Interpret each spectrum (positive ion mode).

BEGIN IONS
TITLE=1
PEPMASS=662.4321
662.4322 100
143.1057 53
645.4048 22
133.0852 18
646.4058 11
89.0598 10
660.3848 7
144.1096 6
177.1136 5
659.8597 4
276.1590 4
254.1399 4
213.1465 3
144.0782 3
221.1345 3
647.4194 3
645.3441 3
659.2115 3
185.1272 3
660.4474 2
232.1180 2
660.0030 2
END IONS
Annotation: Best ion formula, uncertain: C30H64NO14+. Estimated probability 0.90. Elutes at 262 s.
Assigned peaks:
- 662.4322: precursor
- 645.4048: C30H61O14+ (loss of NH3)
- 276.1590: C16H22NO3+
- 232.1180: C10H18NO5+
- 143.1057: C8H15O2+
- 89.0598: C4H9O2+

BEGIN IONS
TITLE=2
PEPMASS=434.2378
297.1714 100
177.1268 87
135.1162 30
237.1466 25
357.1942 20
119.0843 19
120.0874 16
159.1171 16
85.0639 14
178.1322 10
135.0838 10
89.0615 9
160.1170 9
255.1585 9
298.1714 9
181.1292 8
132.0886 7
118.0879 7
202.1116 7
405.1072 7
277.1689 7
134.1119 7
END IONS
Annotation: Best ion formula, uncertain: C20H36NO9+. This scan alone may not settle the call. Estimated probability 0.82. Elutes at 273 s.
Assigned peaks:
- 297.1714: C19H23NO2+•
- 255.1585: C14H23O4+ (loss of C6H13NO5)
- 237.1466: C14H21O3+ (loss of C6H15NO6)
- 177.1268: C12H17O+
- 159.1171: C12H15+
- 135.1162: C10H15+
- 119.0843: C9H11+
- 85.0639: C5H9O+

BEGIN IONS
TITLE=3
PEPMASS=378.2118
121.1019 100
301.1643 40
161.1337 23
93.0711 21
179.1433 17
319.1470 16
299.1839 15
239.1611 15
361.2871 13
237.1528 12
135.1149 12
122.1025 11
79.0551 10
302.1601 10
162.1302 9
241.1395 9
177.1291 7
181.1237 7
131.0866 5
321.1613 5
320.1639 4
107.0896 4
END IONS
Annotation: Best ion formula, uncertain: C17H32NO8+. This scan alone may not settle the call. Estimated probability 0.82. Elutes at 276 s.
Assigned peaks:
- 302.1601: C14H24NO6+ (loss of C3H8O2)
- 301.1643: C15H25O6+ (loss of C2H7NO2)
- 299.1839: C16H27O5+ (loss of CH5NO3)
- 179.1433: C12H19O+ (loss of C5H13NO7)
- 121.1019: C9H13+
- 79.0551: C6H7+

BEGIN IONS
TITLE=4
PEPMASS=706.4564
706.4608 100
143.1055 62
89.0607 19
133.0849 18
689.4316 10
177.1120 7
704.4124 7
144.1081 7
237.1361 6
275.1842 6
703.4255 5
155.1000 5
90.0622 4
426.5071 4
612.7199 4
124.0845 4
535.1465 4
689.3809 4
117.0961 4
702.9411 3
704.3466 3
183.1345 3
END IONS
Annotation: Best ion formula, uncertain: C32H68NO15+. Estimated probability 0.65. Elutes at 265 s.
Assigned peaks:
- 706.4608: precursor
- 689.4316: C32H65O15+ (loss of NH3)
- 275.1842: C14H27O5+
- 143.1055: C8H15O2+

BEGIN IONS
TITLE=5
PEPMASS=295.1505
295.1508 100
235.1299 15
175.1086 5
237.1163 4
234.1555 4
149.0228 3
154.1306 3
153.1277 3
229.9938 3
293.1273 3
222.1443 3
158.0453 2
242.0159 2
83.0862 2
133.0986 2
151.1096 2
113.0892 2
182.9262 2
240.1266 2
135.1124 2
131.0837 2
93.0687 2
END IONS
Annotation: Best ion formula, uncertain: C14H24NaO5+. This scan alone may not settle the call. Elutes at 259 s.

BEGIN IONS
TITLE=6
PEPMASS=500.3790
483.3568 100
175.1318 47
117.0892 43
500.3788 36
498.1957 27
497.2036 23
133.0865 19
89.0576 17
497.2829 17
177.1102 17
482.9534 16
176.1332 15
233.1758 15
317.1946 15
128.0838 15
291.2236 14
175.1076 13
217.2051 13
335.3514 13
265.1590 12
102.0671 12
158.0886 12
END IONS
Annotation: Best ion formula, uncertain: C24H54NO9+. This scan alone may not settle the call. Elutes at 263 s.

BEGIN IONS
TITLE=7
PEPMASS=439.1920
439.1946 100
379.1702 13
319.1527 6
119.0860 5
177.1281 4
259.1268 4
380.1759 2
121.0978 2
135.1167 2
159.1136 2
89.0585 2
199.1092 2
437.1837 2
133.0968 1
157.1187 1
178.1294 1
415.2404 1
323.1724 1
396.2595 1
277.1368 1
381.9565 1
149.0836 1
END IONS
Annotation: Best ion formula, uncertain: C20H32NaO9+. This scan alone may not settle the call. Estimated probability 0.82. Elutes at 273 s.
Assigned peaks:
- 439.1946: precursor
- 379.1702: C18H28NaO7+ (loss of C2H4O2)
- 199.1092: C12H16NaO+
- 177.1281: C12H17O+
- 135.1167: C10H15+
- 119.0860: C9H11+

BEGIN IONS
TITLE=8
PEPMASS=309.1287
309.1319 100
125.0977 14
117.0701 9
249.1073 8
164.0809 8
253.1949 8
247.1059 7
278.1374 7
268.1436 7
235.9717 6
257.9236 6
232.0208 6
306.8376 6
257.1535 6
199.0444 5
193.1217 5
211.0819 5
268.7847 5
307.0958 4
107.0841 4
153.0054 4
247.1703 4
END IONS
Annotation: Best ion formula, uncertain: C14H22NaO6+. This scan alone may not settle the call. Elutes at 270 s.

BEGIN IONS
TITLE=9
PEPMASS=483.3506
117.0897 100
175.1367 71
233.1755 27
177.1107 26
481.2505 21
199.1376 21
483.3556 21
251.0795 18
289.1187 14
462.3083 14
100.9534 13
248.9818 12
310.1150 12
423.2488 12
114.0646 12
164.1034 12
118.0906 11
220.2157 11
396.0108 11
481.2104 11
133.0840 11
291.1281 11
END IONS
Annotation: Tentatively PPG (8), CC(O)COC(C)COC(C)COC(C)COC(C)COC(C)COC(C)COC(C)CO or a related isomer (C24H50O9, [M+H]+). Some main peaks are unassigned, so the spectrum may be mixed. Elutes at 263 s.

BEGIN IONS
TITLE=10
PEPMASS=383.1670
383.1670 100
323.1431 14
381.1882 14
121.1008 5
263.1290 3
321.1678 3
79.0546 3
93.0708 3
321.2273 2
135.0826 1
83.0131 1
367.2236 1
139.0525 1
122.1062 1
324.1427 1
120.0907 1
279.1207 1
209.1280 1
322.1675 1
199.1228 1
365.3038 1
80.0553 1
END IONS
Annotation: Best ion formula, uncertain: C17H28NaO8+. This scan alone may not settle the call. Elutes at 275 s.

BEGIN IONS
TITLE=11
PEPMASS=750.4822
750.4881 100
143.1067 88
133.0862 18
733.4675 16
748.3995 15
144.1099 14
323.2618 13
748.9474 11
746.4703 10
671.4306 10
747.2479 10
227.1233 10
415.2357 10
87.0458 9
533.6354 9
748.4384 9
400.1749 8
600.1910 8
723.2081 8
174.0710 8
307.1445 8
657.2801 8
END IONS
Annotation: Ion C34H72NO16+, likely [M+NH4]+ of C34H68O16; structure open. This scan alone may not settle the call. Estimated probability 0.82. Elutes at 267 s.
Assigned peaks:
- 750.4881: precursor
- 400.1749: C22H26NO6+
- 323.2618: C23H33N+•
- 143.1067: C8H15O2+
Chance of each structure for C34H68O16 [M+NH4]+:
- CCCCCC(=O)OCCOCCOCCOCCOCCOCCOCCOCCOCCOCCOCCOCCOCCOCCO (in silico) 0.16
- not listed 0.84

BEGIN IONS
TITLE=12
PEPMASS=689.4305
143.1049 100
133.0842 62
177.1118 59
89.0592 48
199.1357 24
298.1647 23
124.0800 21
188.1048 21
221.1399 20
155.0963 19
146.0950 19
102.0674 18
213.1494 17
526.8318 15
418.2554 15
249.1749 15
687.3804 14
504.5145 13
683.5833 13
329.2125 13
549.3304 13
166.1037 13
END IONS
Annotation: Best ion formula, uncertain: C32H65O15+. This ion alone may not settle the call. Some main peaks are unassigned, so the spectrum may be mixed. Elutes at 265 s.

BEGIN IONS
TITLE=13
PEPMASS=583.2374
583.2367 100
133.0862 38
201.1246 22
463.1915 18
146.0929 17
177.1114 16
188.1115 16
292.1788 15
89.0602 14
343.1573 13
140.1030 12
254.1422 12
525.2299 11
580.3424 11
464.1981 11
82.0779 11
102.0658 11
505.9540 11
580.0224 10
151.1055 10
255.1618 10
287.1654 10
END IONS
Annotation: Best ion formula, uncertain: C28H39O13+. This scan alone may not settle the call. Elutes at 269 s.

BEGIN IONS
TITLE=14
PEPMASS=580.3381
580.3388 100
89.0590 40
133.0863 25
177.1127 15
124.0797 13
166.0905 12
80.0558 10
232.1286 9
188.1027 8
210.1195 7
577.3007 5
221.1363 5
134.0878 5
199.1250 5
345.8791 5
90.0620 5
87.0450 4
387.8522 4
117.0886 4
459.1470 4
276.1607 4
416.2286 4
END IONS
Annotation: Best ion formula, uncertain: C33H46N3O6+. This ion alone may not settle the call. Estimated probability 0.52. Elutes at 259 s.
Assigned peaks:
- 580.3388: precursor
- 232.1286: C9H18N3O4+
- 188.1027: C7H14N3O3+

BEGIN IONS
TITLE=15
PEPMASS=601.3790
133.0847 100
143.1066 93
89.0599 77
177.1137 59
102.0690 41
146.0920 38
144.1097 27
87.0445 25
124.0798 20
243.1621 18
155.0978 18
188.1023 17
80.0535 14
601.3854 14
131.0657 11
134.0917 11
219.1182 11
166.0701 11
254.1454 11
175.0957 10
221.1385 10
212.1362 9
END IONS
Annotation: Composition C28H57O13+; not identified further. This scan alone may not settle the call. Elutes at 261 s.

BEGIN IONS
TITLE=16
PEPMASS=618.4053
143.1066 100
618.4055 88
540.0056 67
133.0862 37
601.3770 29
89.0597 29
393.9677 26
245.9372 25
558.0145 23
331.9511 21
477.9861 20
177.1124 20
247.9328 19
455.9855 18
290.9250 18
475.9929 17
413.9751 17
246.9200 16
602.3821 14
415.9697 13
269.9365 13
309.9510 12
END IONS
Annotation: Ion C28H60NO13+, likely [M+NH4]+ of C28H56O13; structure open. Elutes at 261 s.

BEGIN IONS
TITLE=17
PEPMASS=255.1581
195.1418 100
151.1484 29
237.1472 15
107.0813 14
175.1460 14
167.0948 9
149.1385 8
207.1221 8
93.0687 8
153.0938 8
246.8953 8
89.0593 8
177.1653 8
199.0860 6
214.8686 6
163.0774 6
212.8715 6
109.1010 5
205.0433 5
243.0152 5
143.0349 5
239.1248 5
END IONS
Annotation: Composition C12H24NaO4+; not identified further. This scan alone may not settle the call. Some main peaks are unassigned, so the spectrum may be mixed. Elutes at 267 s.

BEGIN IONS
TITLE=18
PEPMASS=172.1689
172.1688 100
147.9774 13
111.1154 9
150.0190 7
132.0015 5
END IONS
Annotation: Best ion formula, uncertain: C10H22NO+. This scan alone may not settle the call. Elutes at 276 s.

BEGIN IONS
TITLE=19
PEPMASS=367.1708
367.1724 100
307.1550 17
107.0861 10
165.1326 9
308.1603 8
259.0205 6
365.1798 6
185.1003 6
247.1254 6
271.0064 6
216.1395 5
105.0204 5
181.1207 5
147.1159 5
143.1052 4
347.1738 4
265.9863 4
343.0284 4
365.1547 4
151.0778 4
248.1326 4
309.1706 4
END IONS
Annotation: Best ion formula, uncertain: C17H28NaO7+. This scan alone may not settle the call. Elutes at 264 s.

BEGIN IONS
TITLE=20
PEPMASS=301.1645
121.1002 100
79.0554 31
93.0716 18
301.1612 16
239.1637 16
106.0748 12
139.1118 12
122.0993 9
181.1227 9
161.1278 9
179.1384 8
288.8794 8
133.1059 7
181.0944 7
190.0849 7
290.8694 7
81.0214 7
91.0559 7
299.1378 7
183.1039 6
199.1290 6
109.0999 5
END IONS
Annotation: Ion C15H25O6+, likely [M+H]+ of C15H24O6; structure open. Estimated probability 0.78. Elutes at 276 s.
Assigned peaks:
- 301.1612: precursor
- 239.1637: C14H23O3+ (loss of CH2O3)
- 181.1227: C11H17O2+ (loss of C4H8O4)
- 139.1118: C9H15O+ (loss of C6H10O5)
- 121.1002: C9H13+ (loss of C6H12O6)
- 109.0999: C8H13+ (loss of C7H12O6)

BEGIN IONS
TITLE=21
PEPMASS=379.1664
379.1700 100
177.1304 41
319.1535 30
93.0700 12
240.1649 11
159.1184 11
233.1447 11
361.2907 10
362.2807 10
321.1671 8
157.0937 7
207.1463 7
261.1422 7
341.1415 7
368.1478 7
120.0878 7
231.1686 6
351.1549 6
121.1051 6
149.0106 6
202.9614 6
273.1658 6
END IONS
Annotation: [M+H]+ of C19H26N2O4S; best candidate, uncertain: COCC(=O)Nc1nc2c(s1)CC1(C)CCC3C(C)C(=O)OC3C1C2C. This scan alone may not settle the call. Estimated probability 0.63. Elutes at 272 s.
Assigned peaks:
- 379.1700: precursor
- 273.1658: C18H25S+ (loss of CH2N2O4)
- 261.1422: C15H21N2S+ (loss of C4H6O4)
- 231.1686: C11H23N2O3+ (loss of C8H4OS)
- 177.1304: C9H21OS+
- 93.0700: C7H9+
Chance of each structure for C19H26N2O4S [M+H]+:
- COCC(=O)Nc1nc2c(s1)CC1(C)CCC3C(C)C(=O)OC3C1C2C 0.63
- not listed 0.37

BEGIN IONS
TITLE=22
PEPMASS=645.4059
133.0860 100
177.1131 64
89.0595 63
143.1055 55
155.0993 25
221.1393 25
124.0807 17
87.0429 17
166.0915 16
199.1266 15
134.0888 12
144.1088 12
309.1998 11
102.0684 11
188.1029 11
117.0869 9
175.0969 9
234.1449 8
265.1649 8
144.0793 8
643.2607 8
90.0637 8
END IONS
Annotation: Best ion formula, uncertain: C30H61O14+. Estimated probability 0.80. Elutes at 263 s.
Assigned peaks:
- 265.1649: C12H25O6+
- 221.1393: C10H21O5+
- 175.0969: C8H15O4+
- 143.1055: C8H15O2+
- 89.0595: C4H9O2+
- 87.0429: C4H7O2+

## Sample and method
Organism: Homo sapiens
MS platform: maXis
Study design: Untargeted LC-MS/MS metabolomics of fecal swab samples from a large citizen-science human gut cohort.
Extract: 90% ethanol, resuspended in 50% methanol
Material: feces
Data set: AmericanGut3K dataset
